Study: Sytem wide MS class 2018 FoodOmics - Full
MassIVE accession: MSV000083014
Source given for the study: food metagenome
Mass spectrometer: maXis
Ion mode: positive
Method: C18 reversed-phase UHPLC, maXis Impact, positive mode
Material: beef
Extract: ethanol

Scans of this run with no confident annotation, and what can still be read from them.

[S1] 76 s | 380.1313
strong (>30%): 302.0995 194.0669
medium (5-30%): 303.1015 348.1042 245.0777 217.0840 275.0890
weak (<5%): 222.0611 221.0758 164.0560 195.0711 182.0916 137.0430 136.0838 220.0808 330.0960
Losses from the precursor: CH4O to 348.1042.

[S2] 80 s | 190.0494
strong (>30%): 162.0545 [C9H8NO2+ loss of CO]
medium (5-30%): 116.0493 [C8H6N+ loss of C2H2O3] 144.0439 [C9H6NO+ loss of CH2O2] 163.0574 89.0390 [C7H5+]
[M+H]+ of C10H7NO3, probably Kynurenic acid, O=C(O)c1cc(=O)c2ccccc2[nH]1.
Chance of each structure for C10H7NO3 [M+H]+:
  Kynurenic acid, O=C(O)c1cc(=O)c2ccccc2[nH]1: 0.80
  8-hydroxy-2-quinolinecarboxylic acid, O=C(O)c1ccc2cccc(O)c2n1: 0.05
  not listed: 0.15

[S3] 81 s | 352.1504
strong (>30%): 120.0803 [C8H10N+] 102.0547 [C4H8NO2+] 141.0650 [C6H9N2O2+] 159.0762 [C6H11N2O3+] 166.0857 [C9H12NO2+]
medium (5-30%): 84.0447 [C4H6NO+] 124.0384 [C6H6NO2+] 96.0437 [C5H6NO+] 231.1130 [C13H15N2O2+] 142.0509 103.0554 121.0835 277.1173 [C14H17N2O4+ loss of C2H5NO2] 187.0716 [C7H11N2O4+]
weak (<5%): 149.0603 113.0698 167.0878 160.0798 114.0540 271.1093 131.0497 130.0500 107.0490 85.0277
[M+H]+ of C16H21N3O6; a weak lead is Gly-Glu-Phe, NCC(=O)NC(CCC(=O)O)C(=O)NC(Cc1ccccc1)C(=O)O or something close to it.
Chance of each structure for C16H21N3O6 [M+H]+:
  Gly-Glu-Phe, NCC(=O)NC(CCC(=O)O)C(=O)NC(Cc1ccccc1)C(=O)O: 0.67
  Glu-Gly-Phe, NC(CCC(=O)O)C(=O)NCC(=O)NC(Cc1ccccc1)C(=O)O: 0.04
  not listed: 0.29

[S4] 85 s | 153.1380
strong (>30%): 123.0909 [C7H11N2+ loss of C2H6] 124.0974
medium (5-30%): 153.1385 [precursor]
weak (<5%): 97.0777 109.0754 125.1009 107.0490
Ion formula probably C9H17N2+. The call may need more than this one scan.

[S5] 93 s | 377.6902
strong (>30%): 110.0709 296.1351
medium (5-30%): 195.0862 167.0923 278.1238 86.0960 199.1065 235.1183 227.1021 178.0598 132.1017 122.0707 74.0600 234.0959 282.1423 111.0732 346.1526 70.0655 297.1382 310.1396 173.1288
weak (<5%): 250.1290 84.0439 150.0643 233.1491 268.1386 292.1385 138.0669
By mass alone: 86.0960 C5H12N+, 74.0600 C3H8NO+, 70.0655 C4H8N+.

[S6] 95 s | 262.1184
strong (>30%): 188.0704 [C11H10NO2+ loss of C2H6N2O] 146.0591 [C9H8NO+]
medium (5-30%): 159.0905 [C10H11N2+] 130.0650 [C9H8N+] 144.0802 [C10H10N+] 120.0796 [C8H10N+] 118.0652 [C8H8N+] 132.0794 [C9H10N+] 170.0594 [C11H8NO+ loss of C2H8N2O2] 143.0706 [C7H11O3+] 189.0741 147.0627 142.0653 [C10H8N+] 171.0912 [C11H11N2+ loss of C2H5NO3] 181.0769
weak (<5%): 154.0655 [C11H8N+] 205.0976 [C11H13N2O2+ loss of C2H3NO] 103.0528 [C8H7+] 107.0485 136.0748 115.0525 91.0574 171.0617 190.0769 158.0820 160.0969 117.0570 129.1017
[M+H]+ of C13H15N3O3; probably Glycyl-tryptophan, NCC(=O)NC(Cc1c[nH]c2ccccc12)C(=O)O or a near isomer.
Chance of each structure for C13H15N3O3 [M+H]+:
  Glycyl-tryptophan, NCC(=O)NC(Cc1c[nH]c2ccccc12)C(=O)O: 0.71
  not listed: 0.29

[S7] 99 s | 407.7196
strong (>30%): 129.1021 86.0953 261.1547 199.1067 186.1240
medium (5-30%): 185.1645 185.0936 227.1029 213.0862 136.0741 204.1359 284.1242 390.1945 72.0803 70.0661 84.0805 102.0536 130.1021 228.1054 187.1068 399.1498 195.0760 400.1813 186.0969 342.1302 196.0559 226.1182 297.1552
By mass alone: 102.0536 C4H8NO2+, 86.0953 C5H12N+, 84.0805 C5H10N+, 72.0803 C4H10N+.

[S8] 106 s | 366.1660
strong (>30%): 102.0544 [C4H8NO2+] 120.0801 [C8H10N+] 173.0916 [C7H13N2O3+] 166.0858 [C9H12NO2+]
medium (5-30%): 155.0804 [C7H11N2O2+] 84.0440 [C4H6NO+] 277.1181 [C14H17N2O4+ loss of C3H7NO2] 231.1126 [C13H15N2O2+] 201.0869 [C8H13N2O4+] 167.0896 110.0606 [C6H8NO+] 121.0841
weak (<5%): 128.0702 [C6H10NO2+] 149.0594 [C9H9O2+] 174.0921 278.1221 103.0557 129.1018 131.0485 201.1226 84.0807 259.1118 186.0901
[M+H]+ of C17H23N3O6; a weak lead is Glu-Ala-Phe, CC(NC(=O)C(N)CCC(=O)O)C(=O)NC(Cc1ccccc1)C(=O)O or something close to it.
Chance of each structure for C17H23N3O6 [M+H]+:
  Glu-Ala-Phe, CC(NC(=O)C(N)CCC(=O)O)C(=O)NC(Cc1ccccc1)C(=O)O: 0.19
  Ala-Glu-Phe, CC(N)C(=O)NC(CCC(=O)O)C(=O)NC(Cc1ccccc1)C(=O)O: 0.09
  not listed: 0.72

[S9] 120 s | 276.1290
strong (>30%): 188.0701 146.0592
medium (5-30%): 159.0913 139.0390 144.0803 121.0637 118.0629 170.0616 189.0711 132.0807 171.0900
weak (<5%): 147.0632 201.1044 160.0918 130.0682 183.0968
Unknown.

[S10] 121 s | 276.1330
strong (>30%): 188.0698 [C11H10NO2+ loss of C3H8N2O] 146.0594 [C9H8NO+]
medium (5-30%): 159.0918 [C10H11N2+] 144.0805 [C10H10N+] 118.0640 [C8H8N+] 139.0397 170.0597 [C11H8NO+] 121.0645 [C8H9O+] 132.0799 [C9H10N+] 130.0639 [C9H8N+] 147.0635 189.0720 160.0958 142.0638 [C10H8N+] 201.1005 [C12H13N2O+ loss of C2H5NO2]
weak (<5%): 145.0847 205.0989 143.0736 171.0914 120.0825 229.0971 116.0559 133.0817 183.0907 187.0882
[M+H]+ of C14H17N3O3; a weak lead is Alanyl-tryptophan, CC(N)C(=O)NC(Cc1c[nH]c2ccccc12)C(=O)O or something close to it. Likely class: Carboxylic acids and derivatives. This scan alone may not settle the call.
Chance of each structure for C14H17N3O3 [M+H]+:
  Alanyl-tryptophan, CC(N)C(=O)NC(Cc1c[nH]c2ccccc12)C(=O)O: 0.62
  not listed: 0.38

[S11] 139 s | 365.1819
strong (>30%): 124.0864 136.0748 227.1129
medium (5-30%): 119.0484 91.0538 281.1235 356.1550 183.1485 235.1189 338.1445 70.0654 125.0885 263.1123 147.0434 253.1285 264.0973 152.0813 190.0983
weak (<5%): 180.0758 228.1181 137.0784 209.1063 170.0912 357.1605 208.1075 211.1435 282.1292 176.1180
By mass alone: 91.0538 C7H7+, 70.0654 C4H8N+.

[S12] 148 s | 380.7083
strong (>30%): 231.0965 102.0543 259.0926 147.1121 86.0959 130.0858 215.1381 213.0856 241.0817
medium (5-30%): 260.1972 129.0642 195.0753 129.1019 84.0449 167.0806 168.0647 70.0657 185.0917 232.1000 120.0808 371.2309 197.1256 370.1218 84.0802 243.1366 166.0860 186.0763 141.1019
By mass alone: 120.0808 C8H10N+, 102.0543 C4H8NO2+, 86.0959 C5H12N+, 84.0802 C5H10N+, 84.0449 C4H6NO+, 70.0657 C4H8N+.

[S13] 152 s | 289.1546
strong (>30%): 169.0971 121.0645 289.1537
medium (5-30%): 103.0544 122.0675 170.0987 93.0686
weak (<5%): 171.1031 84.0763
Tentative formulas, best first: C16H21N2O3+, score 0.86. The first would be C16H20N2O3 as [M+H]+. Assuming C16H21N2O3+: main product ions: 169.0971 C8H13N2O2+, 121.0645 C8H9O+, 103.0544 C8H7+, 93.0686 C7H9+.

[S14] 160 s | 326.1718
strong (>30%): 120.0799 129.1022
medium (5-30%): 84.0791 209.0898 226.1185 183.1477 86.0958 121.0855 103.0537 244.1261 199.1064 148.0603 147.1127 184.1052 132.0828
By mass alone: 120.0799 C8H10N+, 103.0537 C8H7+, 86.0958 C5H12N+.

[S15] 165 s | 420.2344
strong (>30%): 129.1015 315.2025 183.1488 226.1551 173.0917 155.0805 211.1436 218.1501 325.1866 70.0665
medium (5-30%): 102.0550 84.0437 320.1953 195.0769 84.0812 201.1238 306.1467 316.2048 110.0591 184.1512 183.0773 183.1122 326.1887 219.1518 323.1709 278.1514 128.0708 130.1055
By mass alone: 128.0708 C6H10NO2+, 102.0550 C4H8NO2+, 84.0812 C5H10N+, 84.0437 C4H6NO+.

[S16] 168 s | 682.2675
strong (>30%): 120.0797 [C8H10N+] 205.0887 [C15H11N+•] 407.1564 478.1931 203.0655 391.1615
medium (5-30%): 276.1317 350.1359 593.2179 [C25H33N6O11+ loss of C3H7NO2] 682.2667 [precursor] 244.0938 [C10H10N7O+] 348.1172 480.2101 450.1963 187.0701 [C7H11N2O4+] 320.1251 333.1373 389.1444 376.1469 331.1230 129.0668 392.1645 479.1978 460.1836 175.0720 [C7H7N6+] 121.0841 235.1100 [C17H15O+] 229.0811
Ion C28H40N7O13+, likely [M+H]+ of C28H39N7O13; structure open.
Chance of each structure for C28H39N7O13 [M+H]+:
  CC(NC(=O)C(CC(=O)O)NC(=O)C(C)NC(=O)CNC(=O)C(Cc1ccccc1)NC(=O)C(CC(=O)O)NC(=O)C(N)CO)C(=O)O (in silico): 0.15
  not listed: 0.85

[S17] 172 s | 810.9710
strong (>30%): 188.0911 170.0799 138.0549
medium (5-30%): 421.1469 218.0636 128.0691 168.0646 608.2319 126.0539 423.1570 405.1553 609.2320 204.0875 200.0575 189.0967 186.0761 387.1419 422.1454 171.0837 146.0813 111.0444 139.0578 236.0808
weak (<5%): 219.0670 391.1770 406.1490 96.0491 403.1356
By mass alone: 138.0549 C7H8NO2+, 111.0444 C6H7O2+.

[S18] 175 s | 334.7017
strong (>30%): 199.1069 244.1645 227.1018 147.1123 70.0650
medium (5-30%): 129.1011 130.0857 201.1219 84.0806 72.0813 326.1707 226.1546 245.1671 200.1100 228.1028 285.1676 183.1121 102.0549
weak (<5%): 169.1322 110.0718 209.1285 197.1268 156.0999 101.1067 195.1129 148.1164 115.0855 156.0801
By mass alone: 102.0549 C4H8NO2+, 84.0806 C5H10N+, 72.0813 C4H10N+, 70.0650 C4H8N+.

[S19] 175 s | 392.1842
strong (>30%): 150.0571 [C5H12NO2S+] 261.0887 [C10H17N2O4S+] 86.0956 [C5H12N+] 215.1377 [C10H19N2O3+] 213.0860 [C9H13N2O4+] 167.0809 [C8H11N2O2+] 102.0534 [C4H8NO2+]
medium (5-30%): 243.1332 [C11H19N2O4+] 156.0755 [C6H10N3O2+] 133.0301 215.0842 [C9H15N2O2S+] 110.0710 [C5H8N3+] 104.0518 [C4H10NS+] 84.0442 [C4H6NO+] 243.0795 [C10H15N2O3S+] 168.0836 197.1269 [C10H17N2O2+] 151.0591 214.0891 279.1007 [C10H19N2O5S+] 129.1003 216.1410 227.0990 262.0884 [C14H16NO2S+] 173.0921 [C7H13N2O3+] 199.1043
weak (<5%): 255.1412 [C14H23O2S+] 263.0876
[M+H]+ of C16H29N3O6S; a weak lead is Ile-Met-Glu, CCC(C)C(N)C(=O)NC(CCSC)C(=O)NC(CCC(=O)O)C(=O)O or something close to it.
